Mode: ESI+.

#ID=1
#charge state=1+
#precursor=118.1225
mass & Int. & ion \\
44.0498 & 31 & C2H6N+ loss of C4H10O \\
45.0340 & 14 & C2H5O+ loss of C4H11N \\
58.0655 & 80 & C3H8N+ loss of C3H8O \\
59.0734 & 100 &  \\
72.0809 & 28 & C4H10N+ loss of C2H6O \\
74.0969 & 9 & C4H12N+ loss of C2H4O \\
86.0963 & 24 & C5H12N+ loss of CH4O \\
100.1122 & 25 & C6H14N+ loss of H2O \\
118.1225 & 15 & C6H16NO+ (precursor) \\
-> [M+H]+ of C6H15NO, probably N,N-Diethylethanolamine, CCN(CC)CCO. Class: Organonitrogen compounds. Elutes at 1415 s.
Structure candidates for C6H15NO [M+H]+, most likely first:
- N,N-Diethylethanolamine, CCN(CC)CCO, p=0.80
- not listed, p=0.20

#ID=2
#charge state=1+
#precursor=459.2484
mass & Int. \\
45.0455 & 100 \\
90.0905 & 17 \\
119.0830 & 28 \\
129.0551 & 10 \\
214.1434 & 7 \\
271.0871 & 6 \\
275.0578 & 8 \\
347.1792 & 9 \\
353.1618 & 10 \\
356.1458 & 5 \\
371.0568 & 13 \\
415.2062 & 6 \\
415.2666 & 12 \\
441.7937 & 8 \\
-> Fragments with one fitting formula: 129.0551 C6H9O3+, 90.0905 C4H12NO+. No formula scored well. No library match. Elutes at 1386 s.

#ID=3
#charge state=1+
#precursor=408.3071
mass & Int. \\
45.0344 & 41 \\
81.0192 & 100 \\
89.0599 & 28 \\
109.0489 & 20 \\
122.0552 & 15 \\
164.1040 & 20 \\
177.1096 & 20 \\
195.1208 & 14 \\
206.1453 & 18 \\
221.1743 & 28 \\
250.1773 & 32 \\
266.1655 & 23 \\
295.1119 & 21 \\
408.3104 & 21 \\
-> Fragments with one fitting formula: 109.0489 C3H9O4+, 89.0599 C4H9O2+, 45.0344 C2H5O+. Often a marker: 89.0599 (polyethylene glycol unit); isomers are possible. No formula scored well. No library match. Elutes at 1371 s.

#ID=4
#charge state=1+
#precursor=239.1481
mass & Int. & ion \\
45.0339 & 100 & C2H5O+ \\
73.0642 & 7 & C4H9O+ \\
87.0426 & 13 &  \\
89.0592 & 57 & C4H9O2+ \\
98.0588 & 13 &  \\
150.1213 & 4 &  \\
166.1209 & 5 &  \\
-> Likely pentaethylene glycol, OCCOCCOCCOCCOCCO or a close isomer (C10H22O6, [M+H]+). Class: Organooxygen compounds. Elutes at 1488 s.
Structure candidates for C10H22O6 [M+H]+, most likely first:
- pentaethylene glycol, OCCOCCOCCOCCOCCO, p=0.37
- not listed, p=0.63

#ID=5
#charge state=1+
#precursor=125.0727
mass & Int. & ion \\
41.0387 & 10 & C3H5+ loss of C3H4N2O \\
42.0342 & 100 & C2H4N+ loss of C4H5NO \\
53.0392 & 5 & C4H5+ loss of C2H4N2O \\
55.0549 & 9 & C4H7+ loss of C2H2N2O \\
66.0336 & 6 & C4H4N+ loss of C2H5NO \\
84.0431 & 25 &  \\
84.0601 & 7 &  \\
107.0534 & 4 &  \\
109.0763 & 5 &  \\
-> Likely formula C6H8N2O ([M+H]+, ion C6H9N2O+). Elutes at 1367 s.
Structure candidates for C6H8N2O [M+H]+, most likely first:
- 2,4-dimethyl-1H-pyrimidin-6-one, Cc1cc(=O)[nH]c(C)n1, p=0.07
- 2,5-dimethyl-5H-pyrimidin-4-one, CC1=NC(=O)C(C)C=N1, p=0.07
- 5-methyl-7,7a-dihydroimidazo[5,1-b][1,3]oxazole, CC1=NCC2OC=CN12, p=0.06
- 7-methyl-1,4-dihydro-1,4-diazepin-5-one, CC1=CC(=O)NC=CN1, p=0.05
- not listed, p=0.75

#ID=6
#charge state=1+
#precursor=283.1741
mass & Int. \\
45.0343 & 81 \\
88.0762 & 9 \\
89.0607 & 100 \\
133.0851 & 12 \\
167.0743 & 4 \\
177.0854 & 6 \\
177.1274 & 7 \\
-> The ion is C12H27O7+. A better scan would help confirm this. Elutes at 1438 s.

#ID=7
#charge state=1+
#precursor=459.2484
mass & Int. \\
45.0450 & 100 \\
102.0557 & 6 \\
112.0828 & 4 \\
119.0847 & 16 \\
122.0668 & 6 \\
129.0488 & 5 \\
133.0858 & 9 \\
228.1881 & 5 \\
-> Fragments with one fitting formula: 119.0847 C9H11+, 102.0557 C4H8NO2+. No formula scored well. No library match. Elutes at 1532 s.

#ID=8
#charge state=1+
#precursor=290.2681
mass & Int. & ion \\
56.0484 & 5 & C3H6N+ \\
57.0702 & 8 & C4H9+ \\
58.0659 & 16 & C3H8N+ \\
71.0859 & 11 & C5H11+ \\
86.0597 & 6 & C4H8NO+ \\
88.0756 & 19 & C4H10NO+ \\
100.0767 & 8 &  \\
104.0711 & 6 & C4H10NO2+ \\
118.0856 & 20 & C5H12NO2+ \\
122.0813 & 28 & C4H12NO3+ \\
242.2458 & 88 &  \\
243.7998 & 6 &  \\
272.2509 & 6 &  \\
290.2669 & 100 & C16H36NO3+ (precursor) \\
-> The ion is C16H36NO3+. Class: Organonitrogen compounds. Elutes at 1445 s.

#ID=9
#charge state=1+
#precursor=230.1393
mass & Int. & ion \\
43.0546 & 7 & C3H7+ \\
57.0705 & 8 & C4H9+ \\
62.0593 & 5 &  \\
66.0339 & 7 & C4H4N+ \\
81.0698 & 6 & C6H9+ \\
82.0653 & 25 & C5H8N+ \\
107.0617 & 13 &  \\
112.0767 & 5 &  \\
124.0878 & 11 & C6H10N3+ \\
148.0860 & 10 & C8H10N3+ loss of C4H6N2 \\
172.0813 & 7 &  \\
189.1114 & 9 &  \\
213.1113 & 4 &  \\
230.1396 & 100 & C12H16N5+ (precursor) \\
-> Tentative composition C12H16N5+. A better scan would help confirm this. Elutes at 1449 s.

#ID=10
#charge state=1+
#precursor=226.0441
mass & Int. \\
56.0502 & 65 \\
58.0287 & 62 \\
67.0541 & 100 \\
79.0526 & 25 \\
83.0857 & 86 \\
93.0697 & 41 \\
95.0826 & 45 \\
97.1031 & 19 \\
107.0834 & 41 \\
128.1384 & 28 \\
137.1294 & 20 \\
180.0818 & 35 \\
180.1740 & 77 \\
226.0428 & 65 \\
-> Fragments with one fitting formula: 58.0287 C2H4NO+. No formula scored well. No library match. Elutes at 1489 s.

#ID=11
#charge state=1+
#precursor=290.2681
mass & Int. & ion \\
56.0509 & 14 &  \\
57.0699 & 26 & C4H9+ \\
58.0648 & 15 & C3H8N+ \\
60.0459 & 14 &  \\
68.0487 & 7 & C4H6N+ \\
88.0748 & 13 & C4H10NO+ \\
100.1123 & 19 & C6H14N+ \\
114.0606 & 14 &  \\
122.0815 & 27 & C4H12NO3+ \\
172.9534 & 9 &  \\
182.0828 & 10 &  \\
242.2462 & 71 & C15H32NO+ loss of CH4O2 \\
272.2528 & 11 &  \\
290.2669 & 100 & C16H36NO3+ (precursor) \\
-> [M+H]+ of C16H35NO3; a weak lead is N,N-bis(2-hydroxyethyl)dodecan-1-amine oxide, CCCCCCCCCCCC[N+]([O-])(CCO)CCO or something close to it. Class: Organonitrogen compounds. Elutes at 1477 s.
Structure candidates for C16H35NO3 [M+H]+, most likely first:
- N,N-bis(2-hydroxyethyl)dodecan-1-amine oxide, CCCCCCCCCCCC[N+]([O-])(CCO)CCO, p=0.65
- not listed, p=0.35

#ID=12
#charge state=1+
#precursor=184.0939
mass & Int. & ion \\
59.0730 & 68 &  \\
102.0898 & 32 &  \\
121.0630 & 53 & C6H10NaO+ loss of CH5NO2 \\
125.0026 & 41 &  \\
125.0205 & 100 & C4H6NaO3+ loss of C3H9N \\
138.1133 & 16 &  \\
-> [M+Na]+ of C7H15NO3, probably Carnitine, C[N+](C)(C)CC(O)CC(=O)O. A better scan would help confirm this. Elutes at 1399 s.
Structure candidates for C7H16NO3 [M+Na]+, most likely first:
- Carnitine, C[N+](C)(C)CC(O)CC(=O)O, p=0.83
- not listed, p=0.17

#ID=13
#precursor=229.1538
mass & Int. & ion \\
58.0650 & 8 & C3H8N+ \\
60.0814 & 21 & C3H10N+ \\
70.0655 & 61 & C4H8N+ \\
96.0789 & 5 &  \\
114.0901 & 4 & C6H12NO+ \\
116.0681 & 3 &  \\
121.0758 & 4 & C7H9N2+ \\
124.0754 & 5 & C7H10NO+ \\
126.0917 & 5 & C7H12NO+ \\
142.0857 & 57 & C7H12NO2+ loss of C4H9NO \\
149.0754 & 3 &  \\
156.8073 & 6 &  \\
170.0751 & 4 &  \\
229.1534 & 100 & C11H21N2O3+ (precursor) \\
-> Tentatively Tmap, CC(C(=O)N1CCCC1C(=O)[O-])[N+](C)(C)C (C11H21N2O3, [M]+). Elutes at 1402 s.
Structure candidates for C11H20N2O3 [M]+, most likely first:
- Tmap, CC(C(=O)N1CCCC1C(=O)[O-])[N+](C)(C)C, p=0.69
- not listed, p=0.31

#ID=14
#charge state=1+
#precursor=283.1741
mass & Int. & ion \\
45.0342 & 100 & C2H5O+ \\
55.0546 & 8 & C4H7+ \\
73.0378 & 6 &  \\
87.0432 & 7 & C4H7O2+ \\
89.0604 & 54 & C4H9O2+ \\
110.0191 & 11 &  \\
125.0616 & 8 &  \\
133.0807 & 7 &  \\
141.1244 & 5 &  \\
161.0955 & 8 &  \\
177.0846 & 17 &  \\
-> Tentatively Hexaethylene glycol, OCCOCCOCCOCCOCCOCCO (C12H26O7, [M+H]+). Class: Organooxygen compounds. Elutes at 1404 s.
Structure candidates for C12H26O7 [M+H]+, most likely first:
- Hexaethylene glycol, OCCOCCOCCOCCOCCOCCO, p=0.68
- not listed, p=0.32

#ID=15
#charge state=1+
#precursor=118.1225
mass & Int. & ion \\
44.0501 & 21 & C2H6N+ loss of C4H10O \\
45.0340 & 5 & C2H5O+ loss of C4H11N \\
55.0544 & 11 & C4H7+ loss of C2H9NO \\
58.0654 & 85 & C3H8N+ loss of C3H8O \\
59.0734 & 100 &  \\
72.0811 & 39 & C4H10N+ loss of C2H6O \\
74.0955 & 5 & C4H12N+ loss of C2H4O \\
86.0960 & 10 & C5H12N+ loss of CH4O \\
100.1120 & 10 & C6H14N+ loss of H2O \\
118.1217 & 12 & C6H16NO+ (precursor) \\
-> [M+H]+ of C6H15NO, probably N,N-Diethylethanolamine, CCN(CC)CCO. Class: Organonitrogen compounds. Elutes at 1382 s.
Structure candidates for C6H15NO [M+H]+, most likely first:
- N,N-Diethylethanolamine, CCN(CC)CCO, p=0.79
- not listed, p=0.21

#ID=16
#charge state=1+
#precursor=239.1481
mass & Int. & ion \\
41.0382 & 5 & C3H5+ \\
45.0340 & 100 & C2H5O+ \\
89.0588 & 65 & C4H9O2+ \\
97.0662 & 12 &  \\
133.0845 & 12 &  \\
151.0960 & 12 & C6H15O4+ loss of C4H8O2 \\
181.0875 & 6 &  \\
-> Likely pentaethylene glycol, OCCOCCOCCOCCOCCO or a close isomer (C10H22O6, [M+H]+). Class: Organooxygen compounds. Elutes at 1524 s.
Structure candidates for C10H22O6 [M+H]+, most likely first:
- pentaethylene glycol, OCCOCCOCCOCCOCCO, p=0.38
- not listed, p=0.62

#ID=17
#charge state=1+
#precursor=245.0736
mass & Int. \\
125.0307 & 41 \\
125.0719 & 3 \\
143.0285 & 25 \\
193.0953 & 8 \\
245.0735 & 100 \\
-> Tentative composition C7H14N2NaO6+. A better scan would help confirm this. Elutes at 1375 s.
Structure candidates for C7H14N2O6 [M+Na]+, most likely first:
- Antibiotic SF 1933, NC(=O)NC(C=O)C(O)C(O)C(O)CO, p=0.35
- not listed, p=0.65

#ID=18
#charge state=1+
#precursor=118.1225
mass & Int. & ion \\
44.0500 & 39 & C2H6N+ loss of C4H10O \\
45.0339 & 14 & C2H5O+ loss of C4H11N \\
46.0662 & 4 &  \\
58.0654 & 80 & C3H8N+ loss of C3H8O \\
59.0731 & 100 &  \\
72.0809 & 19 & C4H10N+ loss of C2H6O \\
74.0963 & 5 & C4H12N+ loss of C2H4O \\
86.0970 & 5 & C5H12N+ loss of CH4O \\
100.1115 & 19 & C6H14N+ loss of H2O \\
118.1206 & 5 &  \\
-> [M+H]+ of C6H15NO, probably N,N-Diethylethanolamine, CCN(CC)CCO. Elutes at 1480 s.
Structure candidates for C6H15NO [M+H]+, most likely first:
- N,N-Diethylethanolamine, CCN(CC)CCO, p=0.80
- not listed, p=0.20

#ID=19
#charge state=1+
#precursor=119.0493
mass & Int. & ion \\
44.0504 & 8 &  \\
58.0653 & 10 &  \\
59.0715 & 16 &  \\
62.9295 & 7 &  \\
65.0387 & 35 & C5H5+ loss of C3H2O \\
87.0984 & 5 &  \\
91.0537 & 100 & C7H7+ loss of CO \\
101.1152 & 7 &  \\
119.0478 & 26 & C8H7O+ (precursor) \\
-> The ion is C8H7O+. Elutes at 1487 s.
Structure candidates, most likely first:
- Phenylacetic acid, O=C(O)Cc1ccccc1 as [M+H-H2O]+, p=0.30
- Benzofuran, c1ccc2occc2c1 as [M+H]+, p=0.14
- not listed, p=0.56

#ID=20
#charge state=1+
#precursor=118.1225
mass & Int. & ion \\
44.0498 & 18 & C2H6N+ loss of C4H10O \\
45.0342 & 8 & C2H5O+ loss of C4H11N \\
46.0656 & 6 & C2H8N+ loss of C4H8O \\
58.0657 & 85 & C3H8N+ loss of C3H8O \\
59.0734 & 100 &  \\
62.9295 & 5 &  \\
72.0809 & 26 & C4H10N+ loss of C2H6O \\
74.0964 & 9 & C4H12N+ loss of C2H4O \\
86.0963 & 15 & C5H12N+ loss of CH4O \\
100.1123 & 18 & C6H14N+ loss of H2O \\
118.1214 & 8 & C6H16NO+ (precursor) \\
-> [M+H]+ of C6H15NO, probably N,N-Diethylethanolamine, CCN(CC)CCO. Class: Organonitrogen compounds. Elutes at 1447 s.
Structure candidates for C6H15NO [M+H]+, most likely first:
- N,N-Diethylethanolamine, CCN(CC)CCO, p=0.80
- not listed, p=0.20

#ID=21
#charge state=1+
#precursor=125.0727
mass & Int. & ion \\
42.0337 & 100 & C2H4N+ loss of C4H5NO \\
43.0378 & 9 &  \\
56.0477 & 20 &  \\
66.0308 & 17 &  \\
67.0299 & 60 & C3H3N2+ loss of C3H6O \\
70.0467 & 7 &  \\
79.0547 & 20 &  \\
84.0431 & 65 &  \\
125.0690 & 39 &  \\
-> Tentative composition C6H9N2O+. Elutes at 1460 s.

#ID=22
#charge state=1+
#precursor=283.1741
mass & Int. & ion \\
45.0337 & 100 & C2H5O+ \\
87.0460 & 5 &  \\
89.0592 & 61 & C4H9O2+ \\
177.0857 & 14 &  \\
207.1452 & 6 &  \\
265.1157 & 8 &  \\
-> Tentatively Hexaethylene glycol, OCCOCCOCCOCCOCCOCCO (C12H26O7, [M+H]+). Class: Organooxygen compounds. Elutes at 1472 s.
Structure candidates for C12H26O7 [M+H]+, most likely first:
- Hexaethylene glycol, OCCOCCOCCOCCOCCOCCO, p=0.69
- not listed, p=0.31

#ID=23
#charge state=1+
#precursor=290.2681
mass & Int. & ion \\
56.0515 & 20 &  \\
58.0649 & 20 & C3H8N+ \\
60.0433 & 5 & C2H6NO+ \\
74.0598 & 11 & C3H8NO+ \\
86.0600 & 8 & C4H8NO+ \\
88.0758 & 29 & C4H10NO+ \\
120.0880 & 3 &  \\
122.0795 & 12 &  \\
135.1188 & 8 &  \\
172.9541 & 9 &  \\
183.0862 & 6 &  \\
210.2176 & 8 &  \\
242.2465 & 72 & C15H32NO+ loss of CH4O2 \\
290.2672 & 100 & C16H36NO3+ (precursor) \\
-> [M+H]+ of C16H35NO3; a weak lead is N,N-bis(2-hydroxyethyl)dodecan-1-amine oxide, CCCCCCCCCCCC[N+]([O-])(CCO)CCO or something close to it. A better scan would help confirm this. Elutes at 1513 s.
Structure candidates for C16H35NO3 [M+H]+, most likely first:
- N,N-bis(2-hydroxyethyl)dodecan-1-amine oxide, CCCCCCCCCCCC[N+]([O-])(CCO)CCO, p=0.50
- not listed, p=0.50

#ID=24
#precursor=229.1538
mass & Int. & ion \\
58.0649 & 20 & C3H8N+ \\
60.0807 & 15 & C3H10N+ \\
70.0649 & 27 & C4H8N+ \\
82.0735 & 3 &  \\
114.0531 & 7 &  \\
115.0943 & 6 &  \\
124.0750 & 4 & C7H10NO+ \\
142.0858 & 67 & C7H12NO2+ loss of C4H9NO \\
143.0860 & 4 &  \\
229.1525 & 100 & C11H21N2O3+ (precursor) \\
-> Tentatively Tmap, CC(C(=O)N1CCCC1C(=O)[O-])[N+](C)(C)C (C11H21N2O3, [M]+). Class: Carboxylic acids and derivatives. Elutes at 1368 s.
Structure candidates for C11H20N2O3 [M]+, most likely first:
- Tmap, CC(C(=O)N1CCCC1C(=O)[O-])[N+](C)(C)C, p=0.70
- not listed, p=0.30

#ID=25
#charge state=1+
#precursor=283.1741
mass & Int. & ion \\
45.0344 & 100 & C2H5O+ \\
69.0443 & 4 &  \\
89.0603 & 83 & C4H9O2+ \\
133.0846 & 12 & C6H13O3+ \\
137.0941 & 8 &  \\
177.0892 & 9 &  \\
-> Tentatively Hexaethylene glycol, OCCOCCOCCOCCOCCOCCO (C12H26O7, [M+H]+). Class: Organooxygen compounds. Elutes at 1507 s.
Structure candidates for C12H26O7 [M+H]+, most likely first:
- Hexaethylene glycol, OCCOCCOCCOCCOCCOCCO, p=0.69
- not listed, p=0.31

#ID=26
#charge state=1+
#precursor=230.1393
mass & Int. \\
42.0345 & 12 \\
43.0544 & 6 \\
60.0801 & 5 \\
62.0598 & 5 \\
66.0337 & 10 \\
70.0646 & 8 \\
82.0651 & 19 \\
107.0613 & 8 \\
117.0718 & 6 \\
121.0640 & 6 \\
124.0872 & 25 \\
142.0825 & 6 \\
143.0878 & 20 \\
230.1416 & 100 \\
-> Fragments with one fitting formula: 82.0651 C5H8N+, 70.0646 C4H8N+, 66.0337 C4H4N+, 62.0598 C2H8NO+, 60.0801 C3H10N+, 43.0544 C3H7+, 42.0345 C2H4N+. Often a marker: 70.0646 (proline immonium); isomers are possible. No formula scored well. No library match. Elutes at 1406 s.

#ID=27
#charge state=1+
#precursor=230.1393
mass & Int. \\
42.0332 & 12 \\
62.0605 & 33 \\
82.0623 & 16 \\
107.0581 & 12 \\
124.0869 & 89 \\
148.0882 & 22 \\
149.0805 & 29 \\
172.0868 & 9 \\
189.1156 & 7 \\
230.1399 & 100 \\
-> The ion is C12H16N5+. A better scan would help confirm this. Elutes at 1528 s.

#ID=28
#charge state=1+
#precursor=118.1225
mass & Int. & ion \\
44.0504 & 27 & C2H6N+ loss of C4H10O \\
45.0344 & 21 & C2H5O+ loss of C4H11N \\
58.0658 & 67 & C3H8N+ loss of C3H8O \\
59.0734 & 100 &  \\
72.0814 & 23 & C4H10N+ loss of C2H6O \\
74.0968 & 7 & C4H12N+ loss of C2H4O \\
86.0970 & 11 & C5H12N+ loss of CH4O \\
100.1119 & 10 & C6H14N+ loss of H2O \\
118.1220 & 6 & C6H16NO+ (precursor) \\
-> [M+H]+ of C6H15NO, probably N,N-Diethylethanolamine, CCN(CC)CCO. Elutes at 1515 s.
Structure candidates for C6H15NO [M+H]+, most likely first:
- N,N-Diethylethanolamine, CCN(CC)CCO, p=0.80
- not listed, p=0.20

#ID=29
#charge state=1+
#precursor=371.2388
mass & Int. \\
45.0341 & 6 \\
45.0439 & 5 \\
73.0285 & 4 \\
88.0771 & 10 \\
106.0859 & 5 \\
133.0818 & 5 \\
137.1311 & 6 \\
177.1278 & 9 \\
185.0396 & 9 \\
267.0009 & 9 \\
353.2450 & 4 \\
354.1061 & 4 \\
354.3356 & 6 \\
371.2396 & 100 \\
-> Fragments with one fitting formula: 106.0859 C4H12NO2+, 73.0285 C3H5O2+, 45.0341 C2H5O+. No formula scored well. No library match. Elutes at 1379 s.

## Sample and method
Source: Homo sapiens
Acquired on: 6545 Q-TOF LC/MS
Dose: 2 uL injection
Project: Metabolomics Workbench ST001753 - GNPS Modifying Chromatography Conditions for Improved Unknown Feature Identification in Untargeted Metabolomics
